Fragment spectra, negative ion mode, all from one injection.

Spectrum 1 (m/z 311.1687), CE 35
91.0548 100 C7H7-
71.0247 84
183.0113 71 C8H7O3S-
147.0445 70 C9H7O2-
175.0869 68
164.0710 66
311.1678 56 precursor
163.0870 29
146.0605 18
184.0193 14 C8H8O3S-•
Assignment: Ion C17H27O3S-, likely [M-H]- of C17H28O3S; structure open. Likely class: Benzene and substituted derivatives. A better scan would help confirm this. (p = 0.93) The spectrum may be mixed. tR 312 s.
Ranked candidates for C17H28O3S [M-H]-: 4-undecan-3-ylbenzenesulfonic acid, CCCCCCCCC(CC)c1ccc(S(=O)(=O)O)cc1 (0.12) | 4-undecan-6-ylbenzenesulfonic acid, CCCCCC(CCCCC)c1ccc(S(=O)(=O)O)cc1 (0.10) | C11-LAS, CCCCCCC(CCCC)c1ccc(S(=O)(=O)O)cc1 (0.06) | 4-undecan-2-ylbenzenesulfonic acid, CCCCCCCCCC(C)c1ccc(S(=O)(=O)O)cc1 (0.06) | none of these (0.66)

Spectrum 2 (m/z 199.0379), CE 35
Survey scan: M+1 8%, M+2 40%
59.0134 100 C2H3O2-
103.0396 71 C4H7O3- (loss of C2H5ClO2)
73.0292 54 C3H5O2-
65.9932 30
187.8381 28
41.9982 27
74.8905 27
119.0865 25
92.9192 25
69.0983 23
Assignment: Tentatively Rhamnose, CC(O)C(O)C(O)C(O)C=O or a related isomer (C6H12O5, [M+Cl]-). (p = 0.52). tR 315 s.
Ranked candidates for C6H12O5 [M+Cl]-: Rhamnose, CC(O)C(O)C(O)C(O)C=O (0.52) | none of these (0.48)

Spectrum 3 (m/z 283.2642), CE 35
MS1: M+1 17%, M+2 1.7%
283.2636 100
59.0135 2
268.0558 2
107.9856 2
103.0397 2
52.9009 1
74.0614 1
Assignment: Ion formula C18H35O2-; adduct and structure open. Possibly formed in the source. tR 312 s.

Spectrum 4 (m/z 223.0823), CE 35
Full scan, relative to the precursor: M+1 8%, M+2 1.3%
59.0134 100 C2H3O2-
60.0168 34
Assignment: Best ion formula, uncertain: C8H15O7-. (p = 0.89). tR 315 s.

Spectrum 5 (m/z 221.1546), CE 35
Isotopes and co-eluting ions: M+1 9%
221.1538 100 precursor
59.0135 35 C2H3O2-
123.9014 17
73.0291 15 C3H5O2-
164.0835 10 C10H12O2-•
178.9830 7
61.9881 7
89.9907 5
56.0875 5
65.9139 5
Assignment: Ion formula C14H21O2-; adduct and structure open. A better scan would help confirm this. (p = 0.98). tR 312 s.

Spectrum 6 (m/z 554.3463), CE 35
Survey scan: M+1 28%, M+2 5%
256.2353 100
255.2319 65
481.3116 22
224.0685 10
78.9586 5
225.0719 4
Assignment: Ion formula C26H53NO9P-; adduct and structure open. Much of the strong signal is not assigned to this ion. tR 316 s.

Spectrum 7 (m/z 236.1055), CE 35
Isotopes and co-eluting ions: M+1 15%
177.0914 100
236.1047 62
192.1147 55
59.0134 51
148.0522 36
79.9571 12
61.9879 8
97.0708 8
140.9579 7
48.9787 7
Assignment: Precursor loses CO2 to 192.1147. Small ions: 59.0134 C2H3O2-. Tentative formulas, best first: C9H19NO4P- 0.12. tR 312 s.

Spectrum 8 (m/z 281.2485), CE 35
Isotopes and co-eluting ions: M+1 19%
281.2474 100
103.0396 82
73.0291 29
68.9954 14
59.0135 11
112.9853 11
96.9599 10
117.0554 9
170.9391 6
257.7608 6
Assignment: Best ion formula, uncertain: C18H33O2-. The call may need more than this one scan. tR 312 s.

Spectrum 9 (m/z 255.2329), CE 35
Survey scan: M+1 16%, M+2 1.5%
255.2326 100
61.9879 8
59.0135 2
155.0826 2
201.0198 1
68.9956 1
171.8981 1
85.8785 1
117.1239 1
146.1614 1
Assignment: Best ion formula, uncertain: C16H31O2-. Possibly formed in the source. tR 313 s.

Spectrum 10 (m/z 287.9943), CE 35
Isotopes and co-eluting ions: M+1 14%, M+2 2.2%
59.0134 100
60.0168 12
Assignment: Small ions: 59.0134 C2H3O2-. Tentative formulas, best first: C8H8N3O5P2- 0.25. tR 315 s.

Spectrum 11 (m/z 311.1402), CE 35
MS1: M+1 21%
183.0114 100
91.0549 83 C7H7-
71.0247 62 C2H3N2O-
175.0870 56 C10H11N2O-
147.0445 49 C9H7O2-
164.0710 46 C9H10NO2-
311.1393 29 precursor
184.0192 23
163.0871 23 C9H11N2O-
146.0606 15 C9H8NO-
Assignment: Ion formula C18H19N2O3-; adduct and structure open. Likely class: Carboxylic acids and derivatives. (p = 1.00). tR 309 s.

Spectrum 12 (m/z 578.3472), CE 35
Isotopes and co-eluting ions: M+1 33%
279.2318 100 C18H31O2-
504.3083 14 C25H47NO7P- (loss of C3H6O2)
224.0685 9 C7H15NO5P-
78.9586 4
Assignment: Likely the lipid LPC 18:2 (C26H50NO7P, [M+CH3COO]-). (p = 0.86). tR 311 s.

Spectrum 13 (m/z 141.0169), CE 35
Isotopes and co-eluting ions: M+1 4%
59.0134 100 C2H3O2- (loss of C2H3NaO2)
Assignment: Ion C4H6NaO4-, likely [M-H+HCOONa]- of C3H6O2; structure open. Another ion of the same compound would help confirm this. (p = 0.78). tR 316 s.

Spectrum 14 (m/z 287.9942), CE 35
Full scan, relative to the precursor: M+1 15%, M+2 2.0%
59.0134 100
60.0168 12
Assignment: Small ions: 59.0134 C2H3O2-. Tentative formulas, best first: C8H8N3O5P2- 0.32. tR 310 s.

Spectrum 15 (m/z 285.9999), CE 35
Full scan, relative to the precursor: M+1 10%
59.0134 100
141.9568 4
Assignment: Small ions: 59.0134 C2H3O2-. Tentative formulas, best first: C6H10ClN3O6P- 0.12; C5H10N3O7P2- 0.08. tR 308 s.

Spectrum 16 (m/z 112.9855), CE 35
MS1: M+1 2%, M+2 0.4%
68.9953 100 CF3- (loss of CO2)
40.0189 4
Assignment: Tentatively Trifluoroacetic acid, O=C(O)C(F)(F)F or a related isomer (C2HF3O2, [M-H]-). Likely class: Carboxylic acids and derivatives. (p = 0.52). tR 317 s.
Ranked candidates for C2HF3O2 [M-H]-: Trifluoroacetic acid, O=C(O)C(F)(F)F (0.49) | none of these (0.51)

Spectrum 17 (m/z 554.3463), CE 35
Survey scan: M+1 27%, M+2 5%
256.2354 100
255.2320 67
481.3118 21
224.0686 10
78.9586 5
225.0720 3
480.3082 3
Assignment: Ion formula C26H53NO9P-; adduct and structure open. Much of the strong signal is not assigned to this ion. tR 311 s.

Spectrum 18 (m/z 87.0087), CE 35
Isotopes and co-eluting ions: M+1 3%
41.0029 100 C2HO- (loss of CH2O2)
87.0083 62 precursor
43.0185 29 C2H3O- (loss of CO2)
41.9982 15
54.0258 10
80.9911 9
40.0391 8
63.9193 8
Assignment: Ion formula C3H3O3-; adduct and structure open. A better scan would help confirm this. (p = 0.98). tR 315 s.

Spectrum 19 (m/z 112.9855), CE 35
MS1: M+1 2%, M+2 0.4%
68.9953 100 CF3- (loss of CO2)
40.0188 3
Assignment: Tentatively Trifluoroacetic acid, O=C(O)C(F)(F)F or a related isomer (C2HF3O2, [M-H]-). Likely class: Carboxylic acids and derivatives. (p = 0.52). tR 312 s.
Ranked candidates for C2HF3O2 [M-H]-: Trifluoroacetic acid, O=C(O)C(F)(F)F (0.49) | none of these (0.51)

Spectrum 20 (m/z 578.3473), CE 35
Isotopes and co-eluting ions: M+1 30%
281.2472 100 C18H33O2-
506.3232 15 C25H49NO7P- (loss of C3H4O2)
224.0685 11 C7H15NO5P-
78.9586 4 O3P-
280.2352 3
Assignment: A weak lead: PC 20:1;O, C28H54NO9P, [M-H]-. (p = 0.78). tR 317 s.

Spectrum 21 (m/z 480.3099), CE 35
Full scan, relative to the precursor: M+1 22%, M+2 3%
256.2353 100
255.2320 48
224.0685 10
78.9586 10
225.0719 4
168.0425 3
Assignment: Ion formula C23H47NO7P-; adduct and structure open. Much of the strong signal is not assigned to this ion. tR 316 s.

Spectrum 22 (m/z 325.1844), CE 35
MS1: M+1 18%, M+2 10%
183.0114 100 C8H7O3S-
325.1834 85 precursor
184.0192 21 C8H8O3S-•
59.0134 17 C2H3O2-
197.0269 8 C9H9O3S-
198.0353 6
129.0190 5
307.9029 4
183.1228 4
316.0243 4
Assignment: Tentatively 4-dodecan-6-ylbenzenesulfonic acid, CCCCCCC(CCCCC)c1ccc(S(=O)(=O)O)cc1 or a related isomer (C18H30O3S, [M-H]-). (p = 0.52). tR 314 s.
Ranked candidates for C18H30O3S [M-H]-: 4-dodecan-3-ylbenzenesulfonic acid, CCCCCCCCCC(CC)c1ccc(S(=O)(=O)O)cc1 (0.30) | 4-dodecan-2-ylbenzenesulfonic acid, CCCCCCCCCCC(C)c1ccc(S(=O)(=O)O)cc1 (0.09) | 4-dodecan-6-ylbenzenesulfonic acid, CCCCCCC(CCCCC)c1ccc(S(=O)(=O)O)cc1 (0.03) | 4-(4,6,8-trimethylnonan-3-yl)benzenesulfonic acid, CCC(c1ccc(S(=O)(=O)O)cc1)C(C)CC(C)CC(C)C (0.03) | none of these (0.55)

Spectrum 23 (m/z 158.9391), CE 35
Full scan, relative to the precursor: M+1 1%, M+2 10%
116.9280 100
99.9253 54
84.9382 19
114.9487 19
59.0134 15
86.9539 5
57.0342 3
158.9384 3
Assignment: Likely inorganic or metal-containing ion. (p = 0.80). tR 311 s.

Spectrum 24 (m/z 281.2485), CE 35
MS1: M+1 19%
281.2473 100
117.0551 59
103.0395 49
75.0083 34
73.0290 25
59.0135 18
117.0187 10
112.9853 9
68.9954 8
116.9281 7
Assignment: Best ion formula, uncertain: C18H33O2-. The call may need more than this one scan. tR 317 s.

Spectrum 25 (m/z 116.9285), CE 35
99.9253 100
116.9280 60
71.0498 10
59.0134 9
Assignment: Not annotated. tR 314 s.

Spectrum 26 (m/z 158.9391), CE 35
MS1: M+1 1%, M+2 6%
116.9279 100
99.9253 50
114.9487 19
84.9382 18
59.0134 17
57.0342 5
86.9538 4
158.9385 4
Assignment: Likely inorganic or metal-containing ion. (p = 0.80). tR 316 s.

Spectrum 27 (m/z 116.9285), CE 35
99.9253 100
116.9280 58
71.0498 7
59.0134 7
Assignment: No annotation. tR 309 s.

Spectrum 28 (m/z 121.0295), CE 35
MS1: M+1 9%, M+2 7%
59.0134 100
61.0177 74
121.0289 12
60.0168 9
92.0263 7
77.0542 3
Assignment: Ion C7H5O2-, likely [M-H]- of C7H6O2; structure open. tR 313 s.

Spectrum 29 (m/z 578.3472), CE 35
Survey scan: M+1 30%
279.2318 100 C18H31O2-
504.3083 14 C25H47NO7P- (loss of C3H6O2)
224.0685 10 C7H15NO5P-
78.9586 4 O3P-
Assignment: Likely the lipid LPC 18:2 (C26H50NO7P, [M+CH3COO]-). (p = 0.86). tR 316 s.

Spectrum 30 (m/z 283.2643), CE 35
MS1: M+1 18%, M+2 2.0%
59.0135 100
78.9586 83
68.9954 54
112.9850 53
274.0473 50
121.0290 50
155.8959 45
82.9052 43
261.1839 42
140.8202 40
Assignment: Ion formula C18H35O2-; adduct and structure open. Possibly formed in the source. Much of the strong signal is not assigned to this ion. tR 313 s.

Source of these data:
Species: Homo sapiens
Acquired on: Thermo Orbitrap Fusion Lumos Tribrid
Clinical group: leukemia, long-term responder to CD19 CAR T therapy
Method: HILIC negative
Material: bone marrow serum
Time: day 28 after CAR T infusion
Treatment: CD19 CAR T cell therapy
This injection: outcome: Long-term responders
Title: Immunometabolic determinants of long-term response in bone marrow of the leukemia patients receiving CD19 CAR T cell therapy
